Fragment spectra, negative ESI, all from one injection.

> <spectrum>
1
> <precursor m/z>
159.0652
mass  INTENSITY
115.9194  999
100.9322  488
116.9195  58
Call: Likely inorganic or metal-containing ion. The spectrum may be mixed. RT 783 s. CE 21.5.

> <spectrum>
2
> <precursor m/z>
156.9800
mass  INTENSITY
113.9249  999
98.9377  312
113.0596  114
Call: Likely inorganic or metal-containing ion. RT 780 s. CE 21.5.

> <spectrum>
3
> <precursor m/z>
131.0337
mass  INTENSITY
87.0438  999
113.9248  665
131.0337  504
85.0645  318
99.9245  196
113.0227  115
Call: Precursor loses CO2 to 87.0438. The spectrum may be mixed. RT 786 s. CE 21.5.

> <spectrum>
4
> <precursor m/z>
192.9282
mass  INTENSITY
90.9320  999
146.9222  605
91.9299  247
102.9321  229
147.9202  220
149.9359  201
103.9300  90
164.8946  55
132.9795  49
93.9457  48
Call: Likely inorganic or metal-containing ion. RT 780 s. CE 21.5.

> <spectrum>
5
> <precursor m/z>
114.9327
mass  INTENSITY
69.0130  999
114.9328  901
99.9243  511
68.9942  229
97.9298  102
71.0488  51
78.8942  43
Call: Likely inorganic or metal-containing ion. This scan alone may not settle the call. RT 785 s. CE 21.5.

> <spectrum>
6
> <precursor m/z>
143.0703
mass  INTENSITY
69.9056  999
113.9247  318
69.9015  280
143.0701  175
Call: Likely inorganic or metal-containing ion. This scan alone may not settle the call. The spectrum may be mixed. RT 782 s. CE 21.5.

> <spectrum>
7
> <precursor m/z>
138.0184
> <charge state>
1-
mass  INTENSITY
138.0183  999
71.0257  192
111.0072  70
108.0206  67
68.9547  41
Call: Likely inorganic or metal-containing ion. This scan alone may not settle the call. RT 783 s. CE 21.5.

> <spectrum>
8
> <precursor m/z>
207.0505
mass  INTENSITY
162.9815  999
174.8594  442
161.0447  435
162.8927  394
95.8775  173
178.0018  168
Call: Likely inorganic or metal-containing ion. RT 785 s. CE 21.5.

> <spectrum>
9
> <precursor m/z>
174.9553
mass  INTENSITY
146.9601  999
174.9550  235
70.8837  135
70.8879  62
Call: Likely inorganic or metal-containing ion. RT 787 s. CE 21.5.

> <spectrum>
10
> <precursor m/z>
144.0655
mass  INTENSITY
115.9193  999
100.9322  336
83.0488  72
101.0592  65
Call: Likely inorganic or metal-containing ion. RT 785 s. CE 21.5.

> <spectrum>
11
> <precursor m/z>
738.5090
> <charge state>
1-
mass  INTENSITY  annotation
279.2330  999  C18H31O2-
738.5082  237  C41H73NO8P- precursor
476.2778  63  C23H43NO7P-
Call: Ion C41H73NO8P-, likely [M-H]- of C41H74NO8P; structure open. RT 776 s. CE 21.5.

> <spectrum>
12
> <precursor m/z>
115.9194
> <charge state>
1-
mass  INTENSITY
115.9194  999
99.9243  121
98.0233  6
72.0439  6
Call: Likely inorganic or metal-containing ion. RT 788 s. CE 21.5.

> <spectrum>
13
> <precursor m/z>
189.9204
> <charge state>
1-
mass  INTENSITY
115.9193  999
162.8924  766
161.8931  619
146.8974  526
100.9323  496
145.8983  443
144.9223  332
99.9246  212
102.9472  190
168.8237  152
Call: Likely inorganic or metal-containing ion. RT 786 s. CE 21.5.

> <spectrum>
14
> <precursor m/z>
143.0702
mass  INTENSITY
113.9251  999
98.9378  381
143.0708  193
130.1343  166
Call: Likely inorganic or metal-containing ion. This scan alone may not settle the call. The spectrum may be mixed. RT 770 s. CE 21.5.

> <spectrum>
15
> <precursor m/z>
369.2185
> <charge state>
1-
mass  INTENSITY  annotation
295.1812  999  C19H23N2O- loss of C3H6O2
233.1659  528  C14H21N2O- loss of C8H8O2
51.0220  116
150.9462  114
55.0846  104
337.0312  101
72.0825  100  C4H10N-
Call: Best ion formula, uncertain: C22H29N2O3-. RT 771 s. CE 21.5.

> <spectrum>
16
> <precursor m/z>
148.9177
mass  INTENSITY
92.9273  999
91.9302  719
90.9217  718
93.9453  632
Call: Likely inorganic or metal-containing ion. RT 772 s. CE 21.5.

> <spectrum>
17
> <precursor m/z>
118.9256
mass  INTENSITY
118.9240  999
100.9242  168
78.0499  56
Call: Likely inorganic or metal-containing ion. This scan alone may not settle the call. The spectrum may be mixed. RT 782 s. CE 21.5.

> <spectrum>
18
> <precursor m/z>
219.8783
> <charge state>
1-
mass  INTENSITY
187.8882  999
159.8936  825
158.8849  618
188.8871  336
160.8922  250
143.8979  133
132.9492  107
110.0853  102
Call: Likely inorganic or metal-containing ion. RT 784 s. CE 21.5.

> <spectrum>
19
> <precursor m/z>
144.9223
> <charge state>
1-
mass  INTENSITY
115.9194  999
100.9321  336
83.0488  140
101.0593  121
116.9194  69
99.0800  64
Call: Likely inorganic or metal-containing ion. RT 786 s. CE 21.5.

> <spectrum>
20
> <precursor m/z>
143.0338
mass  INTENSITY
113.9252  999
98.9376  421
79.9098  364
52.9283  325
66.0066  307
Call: Likely inorganic or metal-containing ion. This scan alone may not settle the call. The spectrum may be mixed. RT 784 s. CE 21.5.

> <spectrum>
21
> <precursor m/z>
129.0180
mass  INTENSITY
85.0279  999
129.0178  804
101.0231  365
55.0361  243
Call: Likely inorganic or metal-containing ion. This scan alone may not settle the call. The spectrum may be mixed. RT 783 s. CE 21.5.

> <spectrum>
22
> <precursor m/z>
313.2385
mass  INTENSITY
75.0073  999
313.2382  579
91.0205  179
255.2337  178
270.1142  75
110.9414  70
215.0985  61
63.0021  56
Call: Ion C18H33O4-, likely [M-H]- of C18H34O4; structure open. Some main peaks are unassigned, so the spectrum may be mixed. RT 784 s. CE 21.5.

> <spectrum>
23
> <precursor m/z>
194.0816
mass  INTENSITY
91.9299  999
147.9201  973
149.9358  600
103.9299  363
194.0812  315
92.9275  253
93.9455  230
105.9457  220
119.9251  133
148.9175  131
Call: Likely inorganic or metal-containing ion. The spectrum may be mixed. RT 787 s. CE 21.5.

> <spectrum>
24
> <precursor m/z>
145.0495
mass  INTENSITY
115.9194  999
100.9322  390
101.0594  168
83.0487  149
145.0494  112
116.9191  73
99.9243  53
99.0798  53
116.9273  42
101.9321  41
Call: Likely inorganic or metal-containing ion. The spectrum may be mixed. RT 780 s. CE 21.5.

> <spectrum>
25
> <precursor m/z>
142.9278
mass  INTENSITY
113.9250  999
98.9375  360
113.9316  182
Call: Likely inorganic or metal-containing ion. This scan alone may not settle the call. The spectrum may be mixed. RT 775 s. CE 21.5.

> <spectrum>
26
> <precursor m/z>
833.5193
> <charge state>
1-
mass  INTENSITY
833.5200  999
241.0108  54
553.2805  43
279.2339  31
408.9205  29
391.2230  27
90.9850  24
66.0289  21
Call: The ion is C43H78O13P-. RT 775 s. CE 21.5.

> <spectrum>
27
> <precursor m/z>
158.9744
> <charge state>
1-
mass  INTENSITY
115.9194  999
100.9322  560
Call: Likely inorganic or metal-containing ion. RT 786 s. CE 21.5.

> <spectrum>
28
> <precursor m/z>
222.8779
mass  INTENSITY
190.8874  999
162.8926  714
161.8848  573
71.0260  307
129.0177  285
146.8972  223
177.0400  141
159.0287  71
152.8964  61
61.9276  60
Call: Likely inorganic or metal-containing ion. RT 772 s. CE 21.5.

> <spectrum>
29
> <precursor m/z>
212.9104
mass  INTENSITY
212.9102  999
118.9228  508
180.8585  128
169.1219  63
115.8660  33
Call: Likely inorganic or metal-containing ion. This scan alone may not settle the call. RT 770 s. CE 21.5.

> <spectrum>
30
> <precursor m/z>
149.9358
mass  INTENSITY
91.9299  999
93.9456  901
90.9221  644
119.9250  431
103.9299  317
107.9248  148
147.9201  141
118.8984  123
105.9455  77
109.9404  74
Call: Likely inorganic or metal-containing ion. RT 780 s. CE 21.5.

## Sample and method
Sample origin: Solanum lycopersicum
Acquired on: Thermo Q Exactive Plus Orbitrap
Run details: method: C30 reversed phase, negative mode; strain: Moneymaker; extract: isopropanol/chloroform/methanol lipid extraction; treatment: control (no waterlogging); material: roots; chromatography: Reversed phase; Thermo Accucore C30 (150 x 2.1mm,2.6um)
Dataset: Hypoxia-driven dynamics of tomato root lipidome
